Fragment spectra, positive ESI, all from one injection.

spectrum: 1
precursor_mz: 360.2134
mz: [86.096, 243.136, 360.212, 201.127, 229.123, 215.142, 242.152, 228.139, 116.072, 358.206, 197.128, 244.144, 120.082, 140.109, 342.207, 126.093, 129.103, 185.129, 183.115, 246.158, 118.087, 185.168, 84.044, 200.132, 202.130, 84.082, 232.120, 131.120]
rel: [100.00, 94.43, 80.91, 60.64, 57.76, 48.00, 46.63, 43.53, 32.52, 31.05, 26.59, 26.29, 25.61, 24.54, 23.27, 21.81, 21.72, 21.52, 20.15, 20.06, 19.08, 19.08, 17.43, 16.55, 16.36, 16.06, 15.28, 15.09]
annotation: ["C5H12N+", "C11H19N2O4+", "C16H30N3O6+ precursor", "C14H17O+", "C15H17O2+", null, "C11H20N3O3+", "C15H18NO+", "C5H10NO2+", null, "C10H17N2O2+", "C14H18N3O+", "C8H10N+", "C8H14NO+", "C16H28N3O5+", "C7H12NO+", "C6H13N2O+", "C9H17N2O2+", "C9H15N2O2+", null, "C5H12NO2+", null, "C4H6NO+", null, null, "C5H10N+", "C10H18NO5+", "C6H15N2O+"]
C16H30N3O6+; most likely C16H29N3O6 as [M+H]+. No structure assigned. Estimated probability 0.88. Retention 2.3 min.

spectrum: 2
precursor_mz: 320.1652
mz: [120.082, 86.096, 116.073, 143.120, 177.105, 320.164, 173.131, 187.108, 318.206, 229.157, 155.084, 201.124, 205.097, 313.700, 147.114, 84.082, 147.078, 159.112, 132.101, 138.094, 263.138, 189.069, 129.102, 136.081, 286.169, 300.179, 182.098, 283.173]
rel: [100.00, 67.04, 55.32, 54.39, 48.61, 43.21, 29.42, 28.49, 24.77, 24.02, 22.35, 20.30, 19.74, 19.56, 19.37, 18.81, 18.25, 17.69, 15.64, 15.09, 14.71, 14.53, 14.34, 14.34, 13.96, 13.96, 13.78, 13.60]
annotation: ["C8H10N+", "C5H12N+", "C5H10NO2+", "C7H15N2O+", "C10H13N2O+", "C16H22N3O4+ precursor", "C8H17N2O2+", "C8H15N2O3+", null, null, "C7H11N2O2+", "C9H17N2O3+", "C11H13N2O2+", null, "C6H15N2O2+", "C5H10N+", "C5H11N2O3+", null, "C6H14NO2+", null, "C14H19N2O3+", "C15H9+", "C6H13N2O+", null, null, null, "C13H12N+", null]
Best ion formula, uncertain: C16H22N3O4+. A better scan would help confirm this. Estimated probability 0.63. Retention 2.3 min.
Ranked candidates for C16H21N3O4 [M+H]+: Gly-Phe-Pro, NCC(=O)NC(Cc1ccccc1)C(=O)N1CCCC1C(=O)O 5%; Gly-Pro-Phe, NCC(=O)N1CCCC1C(=O)NC(Cc1ccccc1)C(=O)O 5%; other 90%

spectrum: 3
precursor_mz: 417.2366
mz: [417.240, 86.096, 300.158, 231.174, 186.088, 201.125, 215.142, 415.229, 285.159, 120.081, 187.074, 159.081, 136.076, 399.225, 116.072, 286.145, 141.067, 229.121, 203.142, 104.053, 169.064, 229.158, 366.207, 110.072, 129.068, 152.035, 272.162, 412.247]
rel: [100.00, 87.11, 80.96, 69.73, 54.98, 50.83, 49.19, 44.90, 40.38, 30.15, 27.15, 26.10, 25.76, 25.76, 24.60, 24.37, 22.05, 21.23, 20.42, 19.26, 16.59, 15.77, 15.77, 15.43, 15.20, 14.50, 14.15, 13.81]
annotation: ["C18H33N4O7+ precursor", "C5H12N+", "C13H22N3O5+", null, "C7H12N3O3+", "C9H17N2O3+", null, null, null, "C8H10N+", null, "C11H11O+", "C8H10NO+", "C18H31N4O6+", "C5H10NO2+", "C17H20NO3+", "C6H9N2O2+", null, null, null, null, null, null, "C5H8N3+", "C5H9N2O2+", "C7H6NO3+", "C12H22N3O4+", null]
C18H33N4O7+; most likely C18H32N4O7 as [M+H]+. No structure assigned. A better scan would help confirm this. Estimated probability 0.73. Retention 2.2 min.

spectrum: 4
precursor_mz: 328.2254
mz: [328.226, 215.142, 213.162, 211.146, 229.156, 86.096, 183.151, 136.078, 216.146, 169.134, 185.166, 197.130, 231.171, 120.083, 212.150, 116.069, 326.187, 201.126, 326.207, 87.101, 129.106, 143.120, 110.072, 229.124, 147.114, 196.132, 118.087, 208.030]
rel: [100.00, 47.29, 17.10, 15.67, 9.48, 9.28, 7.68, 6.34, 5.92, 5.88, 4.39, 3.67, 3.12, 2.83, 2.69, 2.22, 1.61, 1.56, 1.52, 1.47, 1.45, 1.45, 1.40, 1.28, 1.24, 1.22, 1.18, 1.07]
annotation: ["C16H30N3O4+ precursor", "C10H19N2O3+", "C11H21N2O2+", "C11H19N2O2+", "C11H21N2O3+", "C5H12N+", "C10H19N2O+", "C8H10NO+", null, "C9H17N2O+", "C10H21N2O+", "C10H17N2O2+", "C11H23N2O3+", "C8H10N+", null, null, null, null, null, null, null, null, null, null, null, null, null, null]
[M+H]+ of C16H29N3O4; a weak lead is Ile-Pro-Val, CCC(C)C(N)C(=O)N1CCCC1C(=O)NC(C(=O)O)C(C)C or something close to it. Estimated probability 0.51. Retention 2.4 min.
Ranked candidates for C16H29N3O4 [M+H]+: Ile-Pro-Val, CCC(C)C(N)C(=O)N1CCCC1C(=O)NC(C(=O)O)C(C)C 14%; Leu-Pro-Val, CC(C)CC(N)C(=O)N1CCCC1C(=O)NC(C(=O)O)C(C)C 6%; Leu-Val-Pro, CC(C)CC(N)C(=O)NC(C(=O)N1CCCC1C(=O)O)C(C)C 3%; other 77%

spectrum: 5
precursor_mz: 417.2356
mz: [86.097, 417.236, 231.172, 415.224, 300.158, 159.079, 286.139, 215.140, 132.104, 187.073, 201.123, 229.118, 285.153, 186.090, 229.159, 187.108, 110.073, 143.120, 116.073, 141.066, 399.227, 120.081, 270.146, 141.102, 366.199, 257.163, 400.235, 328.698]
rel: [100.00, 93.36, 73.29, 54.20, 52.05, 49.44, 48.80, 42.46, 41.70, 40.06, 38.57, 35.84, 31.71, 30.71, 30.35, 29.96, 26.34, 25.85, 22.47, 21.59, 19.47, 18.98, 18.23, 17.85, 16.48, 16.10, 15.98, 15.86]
annotation: ["C5H12N+", "C18H33N4O7+ precursor", "C11H23N2O3+", null, "C13H22N3O5+", "C6H11N2O3+", "C12H20N3O5+", "C10H19N2O3+", "C6H14NO2+", "C7H11N2O4+", "C9H17N2O3+", "C10H17N2O4+", null, null, "C16H21O+", "C8H15N2O3+", null, "C7H15N2O+", "C5H10NO2+", "C6H9N2O2+", "C18H31N4O6+", "C8H10N+", "C12H20N3O4+", "C7H13N2O+", null, null, null, null]
C18H33N4O7+; most likely C18H32N4O7 as [M+H]+. No structure assigned. A better scan would help confirm this. Estimated probability 0.70. Retention 2.3 min.

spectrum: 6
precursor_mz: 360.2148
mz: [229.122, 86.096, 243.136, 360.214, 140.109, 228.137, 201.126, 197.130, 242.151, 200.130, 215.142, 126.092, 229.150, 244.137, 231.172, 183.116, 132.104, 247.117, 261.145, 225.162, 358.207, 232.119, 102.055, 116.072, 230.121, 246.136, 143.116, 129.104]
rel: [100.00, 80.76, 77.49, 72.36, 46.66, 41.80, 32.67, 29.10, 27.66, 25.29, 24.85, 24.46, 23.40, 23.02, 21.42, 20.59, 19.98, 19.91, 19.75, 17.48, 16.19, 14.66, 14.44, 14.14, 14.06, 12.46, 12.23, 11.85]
annotation: [null, "C5H12N+", "C11H19N2O4+", "C16H30N3O6+ precursor", "C8H14NO+", null, "C9H17N2O3+", "C10H17N2O2+", "C11H20N3O3+", "C10H18NO3+", null, "C7H12NO+", null, null, "C11H23N2O3+", null, "C6H14NO2+", "C11H19O6+", "C11H21N2O5+", "C12H21N2O2+", null, "C10H18NO5+", "C4H8NO2+", "C5H10NO2+", "C14H16NO2+", "C11H20NO5+", null, "C6H13N2O+"]
C16H30N3O6+; most likely C16H29N3O6 as [M+H]+. No structure assigned. Estimated probability 0.89. Retention 2.3 min.

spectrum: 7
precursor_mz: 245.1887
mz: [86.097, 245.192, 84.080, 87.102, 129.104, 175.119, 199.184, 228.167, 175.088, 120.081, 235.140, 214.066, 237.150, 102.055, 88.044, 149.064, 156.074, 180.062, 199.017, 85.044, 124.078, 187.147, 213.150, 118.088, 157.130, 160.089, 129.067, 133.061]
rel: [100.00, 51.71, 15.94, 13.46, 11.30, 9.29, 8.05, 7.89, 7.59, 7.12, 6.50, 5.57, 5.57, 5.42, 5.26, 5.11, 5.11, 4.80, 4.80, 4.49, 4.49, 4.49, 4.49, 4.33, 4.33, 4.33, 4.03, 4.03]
Fragments with one fitting formula: 86.097 C5H12N+. Possible markers: 86.097 (leucine or isoleucine immonium). Candidate ion formulas, none certain: C12H25N2O3+ (score 0.37, explains 45%). Retention 2.3 min.

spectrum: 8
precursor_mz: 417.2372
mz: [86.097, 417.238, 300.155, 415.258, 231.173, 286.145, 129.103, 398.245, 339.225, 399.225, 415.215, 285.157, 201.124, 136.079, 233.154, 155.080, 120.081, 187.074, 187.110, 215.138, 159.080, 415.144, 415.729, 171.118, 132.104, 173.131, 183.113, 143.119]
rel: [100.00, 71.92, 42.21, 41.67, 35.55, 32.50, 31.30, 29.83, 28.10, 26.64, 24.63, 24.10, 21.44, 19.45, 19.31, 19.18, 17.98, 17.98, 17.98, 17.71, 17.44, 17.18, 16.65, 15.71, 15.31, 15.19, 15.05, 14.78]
annotation: ["C5H12N+", "C18H33N4O7+ precursor", "C13H22N3O5+", null, null, "C17H20NO3+", "C6H13N2O+", null, null, "C18H31N4O6+", null, "C12H21N4O4+", "C9H17N2O3+", null, "C15H21O2+", null, "C8H10N+", "C7H11N2O4+", "C8H15N2O3+", "C10H19N2O3+", null, null, null, "C13H15+", "C6H14NO2+", "C8H17N2O2+", "C9H15N2O2+", "C7H15N2O+"]
C18H33N4O7+; most likely C18H32N4O7 as [M+H]+. No structure assigned. A better scan would help confirm this. Estimated probability 0.72. Retention 2.4 min.

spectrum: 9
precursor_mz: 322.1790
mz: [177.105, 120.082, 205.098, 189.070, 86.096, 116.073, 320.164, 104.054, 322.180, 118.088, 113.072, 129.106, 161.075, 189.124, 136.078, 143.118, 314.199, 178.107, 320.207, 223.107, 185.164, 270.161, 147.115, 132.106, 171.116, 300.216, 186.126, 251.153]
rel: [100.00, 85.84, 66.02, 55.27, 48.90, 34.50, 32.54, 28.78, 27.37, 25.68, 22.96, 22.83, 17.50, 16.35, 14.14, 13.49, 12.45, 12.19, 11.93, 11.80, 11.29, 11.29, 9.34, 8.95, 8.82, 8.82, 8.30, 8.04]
annotation: ["C10H13N2O+", "C8H10N+", "C11H13N2O2+", "C15H9+", "C5H12N+", "C5H10NO2+", null, null, "C16H24N3O4+ precursor", "C5H12NO2+", "C5H9N2O+", null, null, "C8H17N2O3+", "C8H10NO+", "C7H15N2O+", null, null, null, "C11H15N2O3+", "C10H21N2O+", null, "C6H15N2O2+", null, "C13H15+", null, null, null]
[M+H]+ of C16H23N3O4; a weak lead is Gly-Phe-Val, CC(C)C(NC(=O)C(Cc1ccccc1)NC(=O)CN)C(=O)O or something close to it. Estimated probability 0.52. Retention 2.4 min.
Ranked candidates for C16H23N3O4 [M+H]+: Gly-Phe-Val, CC(C)C(NC(=O)C(Cc1ccccc1)NC(=O)CN)C(=O)O 52%; other 48%

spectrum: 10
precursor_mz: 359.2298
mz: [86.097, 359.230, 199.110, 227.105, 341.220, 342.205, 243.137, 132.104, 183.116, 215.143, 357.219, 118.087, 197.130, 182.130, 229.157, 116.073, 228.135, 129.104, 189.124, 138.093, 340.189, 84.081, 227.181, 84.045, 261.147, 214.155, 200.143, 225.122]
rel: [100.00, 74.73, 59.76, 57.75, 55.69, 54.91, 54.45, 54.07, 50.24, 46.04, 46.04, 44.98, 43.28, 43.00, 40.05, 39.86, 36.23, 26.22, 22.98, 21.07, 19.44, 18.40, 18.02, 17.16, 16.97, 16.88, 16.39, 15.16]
annotation: ["C5H12N+", "C16H31N4O5+ precursor", "C9H15N2O3+", "C10H15N2O4+", "C16H29N4O4+", "C16H28N3O5+", "C11H19N2O4+", "C6H14NO2+", "C14H15+", null, null, "C5H12NO2+", "C10H17N2O2+", "C9H16N3O+", "C11H21N2O3+", "C5H10NO2+", "C10H18N3O3+", "C6H13N2O+", "C8H17N2O3+", "C8H12NO+", null, "C5H10N+", null, "C4H6NO+", "C11H21N2O5+", "C10H20N3O2+", "C14H18N+", null]
Best ion formula, uncertain: C16H31N4O5+. Estimated probability 0.79. Retention 2.1 min.
Ranked candidates for C16H30N4O5 [M+H]+: Leu-Asn-Ile, CCC(C)C(NC(=O)C(CC(N)=O)NC(=O)C(N)CC(C)C)C(=O)O 8%; Val-Gln-Ile, CCC(C)C(NC(=O)C(CCC(N)=O)NC(=O)C(N)C(C)C)C(=O)O 6%; other 86%

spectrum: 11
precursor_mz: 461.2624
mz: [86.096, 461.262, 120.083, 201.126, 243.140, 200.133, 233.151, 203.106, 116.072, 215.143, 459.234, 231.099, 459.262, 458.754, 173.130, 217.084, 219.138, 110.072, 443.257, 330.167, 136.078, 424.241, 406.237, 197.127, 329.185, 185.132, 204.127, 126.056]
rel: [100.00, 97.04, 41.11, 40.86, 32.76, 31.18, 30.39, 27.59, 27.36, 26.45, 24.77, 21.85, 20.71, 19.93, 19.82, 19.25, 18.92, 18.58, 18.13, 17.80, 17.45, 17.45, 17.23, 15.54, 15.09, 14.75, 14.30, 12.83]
annotation: ["C5H12N+", "C20H37N4O8+ precursor", "C8H10N+", "C9H17N2O3+", "C16H19O2+", null, "C10H21N2O4+", null, "C5H10NO2+", "C15H19O+", null, "C9H15N2O5+", null, null, "C8H17N2O2+", "C8H13N2O5+", null, "C5H8N3+", "C20H35N4O7+", "C14H24N3O6+", "C8H10NO+", null, null, "C5H17N4O4+", null, "C14H17+", null, "C6H8NO2+"]
C20H37N4O8+; most likely C20H36N4O8 as [M+H]+. No structure assigned. A better scan would help confirm this. Estimated probability 0.83. Retention 2.4 min.

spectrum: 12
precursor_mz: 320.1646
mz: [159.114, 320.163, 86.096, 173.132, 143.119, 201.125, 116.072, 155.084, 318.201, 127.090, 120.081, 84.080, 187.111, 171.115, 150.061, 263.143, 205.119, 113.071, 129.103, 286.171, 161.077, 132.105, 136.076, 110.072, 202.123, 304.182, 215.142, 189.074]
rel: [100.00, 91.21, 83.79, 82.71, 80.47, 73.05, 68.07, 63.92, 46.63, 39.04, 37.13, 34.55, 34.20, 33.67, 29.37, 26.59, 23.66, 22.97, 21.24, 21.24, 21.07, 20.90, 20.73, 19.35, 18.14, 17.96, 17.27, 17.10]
annotation: ["C7H15N2O2+", "C16H22N3O4+ precursor", "C5H12N+", "C13H17+", "C7H15N2O+", "C9H17N2O3+", "C5H10NO2+", "C7H11N2O2+", null, null, "C8H10N+", "C5H10N+", null, "C8H15N2O2+", null, "C14H19N2O3+", "C8H17N2O4+", "C5H9N2O+", "C6H13N2O+", null, null, null, "C8H10NO+", "C5H8N3+", "C13H16NO+", null, null, null]
Best ion formula, uncertain: C16H22N3O4+. A better scan would help confirm this. Estimated probability 0.62. Retention 2.3 min.
Ranked candidates for C16H21N3O4 [M+H]+: Gly-Phe-Pro, NCC(=O)NC(Cc1ccccc1)C(=O)N1CCCC1C(=O)O 5%; Gly-Pro-Phe, NCC(=O)N1CCCC1C(=O)NC(Cc1ccccc1)C(=O)O 5%; other 90%

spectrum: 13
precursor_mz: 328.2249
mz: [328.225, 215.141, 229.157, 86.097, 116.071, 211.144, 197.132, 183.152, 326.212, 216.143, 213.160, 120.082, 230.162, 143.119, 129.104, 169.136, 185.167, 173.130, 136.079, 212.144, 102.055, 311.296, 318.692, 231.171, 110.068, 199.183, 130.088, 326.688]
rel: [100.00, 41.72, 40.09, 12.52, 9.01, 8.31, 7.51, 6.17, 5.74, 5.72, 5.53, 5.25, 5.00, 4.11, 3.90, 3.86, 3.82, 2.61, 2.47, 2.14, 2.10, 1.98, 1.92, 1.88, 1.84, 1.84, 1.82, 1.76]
annotation: ["C16H30N3O4+ precursor", "C10H19N2O3+", "C11H21N2O3+", "C5H12N+", "C5H10NO2+", "C11H19N2O2+", "C15H17+", null, null, null, "C11H21N2O2+", "C8H10N+", null, "C7H15N2O+", "C6H13N2O+", "C9H17N2O+", "C10H21N2O+", "C8H17N2O2+", null, "C15H18N+", "C4H8NO2+", null, null, "C11H23N2O3+", null, "C11H23N2O+", "C6H12NO2+", null]
[M+H]+ of C16H29N3O4; a weak lead is Ile-Pro-Val, CCC(C)C(N)C(=O)N1CCCC1C(=O)NC(C(=O)O)C(C)C or something close to it. Estimated probability 0.51. Retention 2.3 min.
Ranked candidates for C16H29N3O4 [M+H]+: CCC(C)C(NC(=O)C1CCCN1C(=O)C(N)C(C)C)C(=O)O 24%; Diprotin B, CC(C)CC(NC(=O)C1CCCN1C(=O)C(N)C(C)C)C(=O)O 17%; Ile-Pro-Val, CCC(C)C(N)C(=O)N1CCCC1C(=O)NC(C(=O)O)C(C)C 7%; other 52%

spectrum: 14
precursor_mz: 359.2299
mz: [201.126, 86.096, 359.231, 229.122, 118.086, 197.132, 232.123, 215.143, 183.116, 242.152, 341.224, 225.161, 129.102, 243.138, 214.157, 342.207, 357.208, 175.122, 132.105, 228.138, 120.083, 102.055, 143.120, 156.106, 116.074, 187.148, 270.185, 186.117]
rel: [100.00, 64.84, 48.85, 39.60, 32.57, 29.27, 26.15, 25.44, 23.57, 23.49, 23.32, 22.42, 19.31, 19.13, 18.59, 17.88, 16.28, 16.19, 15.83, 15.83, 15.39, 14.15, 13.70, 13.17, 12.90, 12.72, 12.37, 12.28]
annotation: [null, "C5H12N+", "C16H31N4O5+ precursor", null, "C5H12NO2+", null, null, null, null, "C11H20N3O3+", "C16H29N4O4+", "C12H21N2O2+", "C6H13N2O+", null, "C10H20N3O2+", "C16H28N3O5+", null, null, null, "C15H18NO+", "C8H10N+", "C4H8NO2+", "C7H15N2O+", null, null, "C14H19+", null, null]
C16H31N4O5+; most likely C16H30N4O5 as [M+H]+. No structure assigned. A better scan would help confirm this. Estimated probability 0.92. Retention 2.2 min.

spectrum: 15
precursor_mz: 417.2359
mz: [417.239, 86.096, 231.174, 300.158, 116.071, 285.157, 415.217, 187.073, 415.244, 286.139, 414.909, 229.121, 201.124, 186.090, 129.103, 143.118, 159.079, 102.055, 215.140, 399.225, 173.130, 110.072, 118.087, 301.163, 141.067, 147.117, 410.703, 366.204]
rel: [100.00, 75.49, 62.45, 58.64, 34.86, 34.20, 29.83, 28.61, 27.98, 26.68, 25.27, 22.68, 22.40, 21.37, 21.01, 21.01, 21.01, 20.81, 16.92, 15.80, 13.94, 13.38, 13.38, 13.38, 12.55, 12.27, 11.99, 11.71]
annotation: ["C18H33N4O7+ precursor", "C5H12N+", null, "C13H22N3O5+", "C5H10NO2+", "C12H21N4O4+", null, "C7H11N2O4+", null, "C12H20N3O5+", null, null, "C9H17N2O3+", null, "C6H13N2O+", "C7H15N2O+", "C6H11N2O3+", "C4H8NO2+", "C10H19N2O3+", "C18H31N4O6+", "C8H17N2O2+", "C5H8N3+", "C5H12NO2+", null, "C6H9N2O2+", "C11H15+", null, null]
Best ion formula, uncertain: C18H33N4O7+. Estimated probability 0.53. Retention 2.3 min.

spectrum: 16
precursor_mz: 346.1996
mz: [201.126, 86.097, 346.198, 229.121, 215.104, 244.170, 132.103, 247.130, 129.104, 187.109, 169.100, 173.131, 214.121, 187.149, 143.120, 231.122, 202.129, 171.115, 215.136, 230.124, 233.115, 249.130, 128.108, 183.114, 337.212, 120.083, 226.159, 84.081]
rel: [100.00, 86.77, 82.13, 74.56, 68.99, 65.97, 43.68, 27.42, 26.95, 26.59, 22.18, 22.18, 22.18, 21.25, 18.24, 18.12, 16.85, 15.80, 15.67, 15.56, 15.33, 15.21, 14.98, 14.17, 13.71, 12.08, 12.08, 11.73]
annotation: ["C9H17N2O3+", "C5H12N+", "C15H28N3O6+ precursor", "C10H17N2O4+", "C9H15N2O4+", "C11H22N3O3+", "C6H14NO2+", "C10H19N2O5+", "C6H13N2O+", "C8H15N2O3+", "C8H13N2O2+", "C8H17N2O2+", "C9H16N3O3+", "C14H19+", "C7H15N2O+", null, null, "C8H15N2O2+", null, null, "C9H17N2O5+", null, "C7H14NO+", "C9H15N2O2+", null, "C8H10N+", null, "C5H10N+"]
C15H28N3O6+; most likely C15H27N3O6 as [M+H]+. No structure assigned. Estimated probability 0.90. Retention 2.3 min.

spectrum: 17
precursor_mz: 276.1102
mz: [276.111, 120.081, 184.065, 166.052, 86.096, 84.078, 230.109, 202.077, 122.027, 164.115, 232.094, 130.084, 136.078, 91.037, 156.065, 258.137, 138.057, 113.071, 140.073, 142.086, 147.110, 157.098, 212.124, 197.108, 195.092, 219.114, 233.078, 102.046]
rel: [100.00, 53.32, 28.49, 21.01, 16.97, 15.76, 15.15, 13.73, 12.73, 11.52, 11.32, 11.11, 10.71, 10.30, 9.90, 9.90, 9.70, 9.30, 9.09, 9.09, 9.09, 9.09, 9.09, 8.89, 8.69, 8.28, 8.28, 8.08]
Fragments with one fitting formula: 86.096 C5H12N+. Possible markers: 86.096 (leucine or isoleucine immonium). Retention 2.2 min.

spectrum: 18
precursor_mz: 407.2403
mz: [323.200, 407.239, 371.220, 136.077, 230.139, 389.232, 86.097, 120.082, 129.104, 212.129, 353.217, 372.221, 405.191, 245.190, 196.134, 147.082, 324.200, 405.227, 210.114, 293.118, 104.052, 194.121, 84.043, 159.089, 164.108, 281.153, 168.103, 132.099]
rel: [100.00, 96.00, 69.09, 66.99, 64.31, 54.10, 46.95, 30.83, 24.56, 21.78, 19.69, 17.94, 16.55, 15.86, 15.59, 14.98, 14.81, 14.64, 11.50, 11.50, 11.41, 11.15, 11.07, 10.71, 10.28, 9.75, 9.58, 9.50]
annotation: ["C17H27N2O4+", "C18H35N2O8+ precursor", "C18H31N2O6+", "C8H10NO+", "C11H20NO4+", "C18H33N2O7+", "C5H12N+", "C8H10N+", "C6H13N2O+", "C11H18NO3+", "C16H33O8+", null, null, null, "C11H18NO2+", "C10H11O+", "C14H30NO7+", null, "C11H16NO3+", null, null, "C11H16NO2+", "C4H6NO+", null, "C10H14NO+", null, "C9H14NO2+", null]
Best ion formula, uncertain: C18H35N2O8+. Estimated probability 0.55. Retention 2.1 min.

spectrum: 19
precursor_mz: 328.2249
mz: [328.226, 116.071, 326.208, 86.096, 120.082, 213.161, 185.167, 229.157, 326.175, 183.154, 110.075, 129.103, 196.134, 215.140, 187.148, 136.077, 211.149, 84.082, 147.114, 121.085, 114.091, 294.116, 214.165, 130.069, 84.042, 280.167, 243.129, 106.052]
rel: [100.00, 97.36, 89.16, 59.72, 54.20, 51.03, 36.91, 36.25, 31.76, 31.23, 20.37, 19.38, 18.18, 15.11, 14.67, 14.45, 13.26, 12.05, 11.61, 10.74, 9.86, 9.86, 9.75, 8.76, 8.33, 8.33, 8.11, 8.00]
annotation: ["C16H30N3O4+ precursor", "C5H10NO2+", null, "C5H12N+", "C8H10N+", "C11H21N2O2+", "C10H21N2O+", "C11H21N2O3+", null, null, null, "C6H13N2O+", "C11H18NO2+", "C10H19N2O3+", "C14H19+", "C8H10NO+", null, "C5H10N+", "C6H15N2O2+", null, "C6H12NO+", null, null, null, null, "C14H22N3O3+", null, "C3H8NO3+"]
[M+H]+ of C16H29N3O4; a weak lead is Ile-Val-Pro, CCC(C)C(N)C(=O)NC(C(=O)N1CCCC1C(=O)O)C(C)C or something close to it. Estimated probability 0.50. Retention 2.2 min.
Ranked candidates for C16H29N3O4 [M+H]+: Leu-Val-Pro, CC(C)CC(N)C(=O)NC(C(=O)N1CCCC1C(=O)O)C(C)C 6%; Ile-Val-Pro, CCC(C)C(N)C(=O)NC(C(=O)N1CCCC1C(=O)O)C(C)C 6%; other 88%

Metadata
Organism or sample type: Mus musculus
Acquired on: maXis
Preparation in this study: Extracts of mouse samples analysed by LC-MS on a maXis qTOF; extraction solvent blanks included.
Run details: model: MUP-uPA; genotype: Cd8a knockout
Data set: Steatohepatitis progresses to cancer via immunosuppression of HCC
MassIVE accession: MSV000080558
